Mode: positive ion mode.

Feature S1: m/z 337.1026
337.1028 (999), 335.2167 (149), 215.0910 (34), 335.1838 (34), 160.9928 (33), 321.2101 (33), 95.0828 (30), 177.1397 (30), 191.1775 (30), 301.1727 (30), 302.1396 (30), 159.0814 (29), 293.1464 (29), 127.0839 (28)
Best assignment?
Ion formula probably C18H18NaO5+. Another ion of the same compound would help confirm this. RT 4.9 min.

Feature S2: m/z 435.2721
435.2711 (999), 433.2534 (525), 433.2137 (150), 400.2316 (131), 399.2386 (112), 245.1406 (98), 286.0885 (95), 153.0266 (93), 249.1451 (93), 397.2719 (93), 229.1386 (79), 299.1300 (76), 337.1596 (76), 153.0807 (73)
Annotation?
Ion formula probably C23H40NaO6+. Another ion of the same compound would help confirm this. RT 4.5 min.

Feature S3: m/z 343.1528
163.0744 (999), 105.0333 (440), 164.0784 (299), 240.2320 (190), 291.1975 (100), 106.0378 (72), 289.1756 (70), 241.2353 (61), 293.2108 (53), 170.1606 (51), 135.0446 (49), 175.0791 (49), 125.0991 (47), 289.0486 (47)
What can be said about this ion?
Likely Di(propylene glycol) dibenzoate, CC(COCC(C)OC(=O)c1ccccc1)OC(=O)c1ccccc1 or a close isomer (C20H22O5, [M+H]+). Confidence 0.75. RT 4.6 min.
Structure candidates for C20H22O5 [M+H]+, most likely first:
  43% Di(propylene glycol) dibenzoate, CC(COCC(C)OC(=O)c1ccccc1)OC(=O)c1ccccc1
  7% 2-(2-benzoyloxypropoxy)propyl benzoate, CC(COC(=O)c1ccccc1)OCC(C)OC(=O)c1ccccc1
  7% 3-(3-benzoyloxypropoxy)propyl benzoate, O=C(OCCCOCCCOC(=O)c1ccccc1)c1ccccc1
  43% other
Peak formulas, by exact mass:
  163.0744: C10H11O2+
  135.0446: C8H7O2+
  105.0333: C7H5O+

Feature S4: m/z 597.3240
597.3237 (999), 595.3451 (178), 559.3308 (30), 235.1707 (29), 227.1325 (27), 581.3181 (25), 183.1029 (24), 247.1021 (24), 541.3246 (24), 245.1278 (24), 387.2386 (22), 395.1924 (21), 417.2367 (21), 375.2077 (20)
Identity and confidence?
Ion formula probably C29H50NaO11+. Another ion of the same compound would help confirm this. RT 5.1 min.

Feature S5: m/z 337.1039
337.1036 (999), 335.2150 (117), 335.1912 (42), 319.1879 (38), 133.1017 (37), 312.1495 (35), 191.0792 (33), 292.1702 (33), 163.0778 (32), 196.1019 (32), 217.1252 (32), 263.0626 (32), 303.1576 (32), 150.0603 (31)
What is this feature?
Ion formula probably C18H18NaO5+. Another ion of the same compound would help confirm this. RT 4.9 min.

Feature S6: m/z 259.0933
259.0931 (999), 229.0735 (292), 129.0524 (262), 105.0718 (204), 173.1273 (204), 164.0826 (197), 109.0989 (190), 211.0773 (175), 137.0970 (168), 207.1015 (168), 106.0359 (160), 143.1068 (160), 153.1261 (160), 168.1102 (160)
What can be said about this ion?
Ion formula probably C13H16NaO4+. Another ion of the same compound would help confirm this. Much of the strong signal is not assigned to this ion. RT 4.3 min.

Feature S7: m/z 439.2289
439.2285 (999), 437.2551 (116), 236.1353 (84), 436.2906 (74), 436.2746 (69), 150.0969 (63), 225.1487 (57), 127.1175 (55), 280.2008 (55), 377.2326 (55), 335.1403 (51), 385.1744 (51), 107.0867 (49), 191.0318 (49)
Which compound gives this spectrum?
Ion formula probably C21H36NaO8+. Another ion of the same compound would help confirm this. RT 4.6 min.

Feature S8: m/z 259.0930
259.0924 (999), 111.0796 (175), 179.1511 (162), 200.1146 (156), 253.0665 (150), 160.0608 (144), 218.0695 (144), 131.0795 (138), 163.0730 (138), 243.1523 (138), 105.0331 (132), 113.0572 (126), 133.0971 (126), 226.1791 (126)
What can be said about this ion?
The ion is C13H16NaO4+. Another ion of the same compound would help confirm this. Much of the strong signal is not assigned to this ion. RT 4.9 min.

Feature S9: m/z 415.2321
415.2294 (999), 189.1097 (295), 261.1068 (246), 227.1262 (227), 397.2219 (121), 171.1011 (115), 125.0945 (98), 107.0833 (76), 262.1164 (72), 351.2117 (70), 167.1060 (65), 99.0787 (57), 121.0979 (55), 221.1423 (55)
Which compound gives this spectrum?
Ion formula probably C21H35O8+. Another ion of the same compound would help confirm this. Confidence 0.77. RT 4.2 min.
Peak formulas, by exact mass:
  415.2294: C21H35O8+ precursor
  397.2219: C21H33O7+
  351.2117: C20H31O5+
  227.1262: C12H19O4+
  189.1097: C9H17O4+
  171.1011: C9H15O3+
  167.1060: C10H15O2+
  125.0945: C8H13O+
  107.0833: C8H11+
  99.0787: C6H11O+

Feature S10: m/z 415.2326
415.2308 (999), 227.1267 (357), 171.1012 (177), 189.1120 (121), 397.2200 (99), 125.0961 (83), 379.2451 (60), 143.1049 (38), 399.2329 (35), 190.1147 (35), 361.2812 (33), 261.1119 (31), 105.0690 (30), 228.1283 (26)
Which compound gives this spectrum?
Ion formula probably C21H35O8+. Possibly formed in the source. Confidence 0.86. RT 4.3 min.
Peak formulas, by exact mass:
  415.2308: C21H35O8+ precursor
  397.2200: C21H33O7+
  227.1267: C12H19O4+
  189.1120: C9H17O4+
  171.1012: C9H15O3+
  143.1049: C8H15O2+
  125.0961: C8H13O+
  105.0690: C8H9+

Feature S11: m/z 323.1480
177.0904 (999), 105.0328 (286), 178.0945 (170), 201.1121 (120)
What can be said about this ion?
C17H23O6+; most likely C17H22O6 as [M+H]+. No structure assigned. Confidence 0.89. RT 4.7 min.
Peak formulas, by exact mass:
  201.1121: C10H17O4+
  177.0904: C11H13O2+
  105.0328: C7H5O+

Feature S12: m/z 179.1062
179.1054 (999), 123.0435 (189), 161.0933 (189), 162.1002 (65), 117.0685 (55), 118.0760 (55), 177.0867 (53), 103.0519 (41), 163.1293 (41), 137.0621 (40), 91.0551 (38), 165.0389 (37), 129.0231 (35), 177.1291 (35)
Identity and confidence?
C11H15O2+; most likely C11H14O2 as [M+H]+. No structure assigned. Confidence 0.81. RT 4.7 min.
Structure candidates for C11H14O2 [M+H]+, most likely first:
  32% Butyl benzoate, CCCCOC(=O)c1ccccc1
  4% 2,2-dimethyl-5,8-dihydro-3H-chromen-4-one, CC1(C)CC(=O)C2=C(CC=CC2)O1
  3% 3,3-dimethyl-6-methylidene-2,7-dihydro-1-benzofuran-4-ol, C=C1C=C(O)C2=C(C1)OCC2(C)C
  61% other
Peak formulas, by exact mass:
  179.1054: C11H15O2+ precursor
  161.0933: C11H13O+
  123.0435: C7H7O2+
  117.0685: C9H9+
  103.0519: C8H7+
  91.0551: C7H7+

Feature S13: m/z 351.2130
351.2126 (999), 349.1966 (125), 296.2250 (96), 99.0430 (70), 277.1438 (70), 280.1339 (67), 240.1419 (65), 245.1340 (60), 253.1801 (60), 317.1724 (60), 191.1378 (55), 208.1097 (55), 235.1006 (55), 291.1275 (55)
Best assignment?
Ion formula probably C18H32NaO5+. Another ion of the same compound would help confirm this. RT 4.4 min.

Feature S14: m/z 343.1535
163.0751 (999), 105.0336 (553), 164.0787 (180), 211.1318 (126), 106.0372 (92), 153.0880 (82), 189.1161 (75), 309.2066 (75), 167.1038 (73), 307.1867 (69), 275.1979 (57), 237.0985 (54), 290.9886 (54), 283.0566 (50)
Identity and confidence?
Tentatively Di(propylene glycol) dibenzoate, CC(COCC(C)OC(=O)c1ccccc1)OC(=O)c1ccccc1 or a related isomer (C20H22O5, [M+H]+). Confidence 0.62. RT 4.4 min.
Structure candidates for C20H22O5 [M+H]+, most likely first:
  41% Di(propylene glycol) dibenzoate, CC(COCC(C)OC(=O)c1ccccc1)OC(=O)c1ccccc1
  22% 2-(2-benzoyloxypropoxy)propyl benzoate, CC(COC(=O)c1ccccc1)OCC(C)OC(=O)c1ccccc1
  11% 3-(3-benzoyloxypropoxy)propyl benzoate, O=C(OCCCOCCCOC(=O)c1ccccc1)c1ccccc1
  26% other
Peak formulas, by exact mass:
  211.1318: C12H19O3+
  167.1038: C10H15O2+
  163.0751: C10H11O2+
  105.0336: C7H5O+

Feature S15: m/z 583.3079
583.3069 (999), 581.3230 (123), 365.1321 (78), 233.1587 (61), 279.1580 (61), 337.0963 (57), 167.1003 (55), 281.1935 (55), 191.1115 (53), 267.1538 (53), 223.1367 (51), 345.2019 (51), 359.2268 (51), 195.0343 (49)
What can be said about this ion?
The ion is C28H48NaO11+. Another ion of the same compound would help confirm this. RT 4.9 min.

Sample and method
Source: Homo sapiens
Instrument: maXis
Study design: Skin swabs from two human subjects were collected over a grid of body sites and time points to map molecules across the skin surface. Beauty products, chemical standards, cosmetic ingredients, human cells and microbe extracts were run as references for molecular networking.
Material: skin swab
Study: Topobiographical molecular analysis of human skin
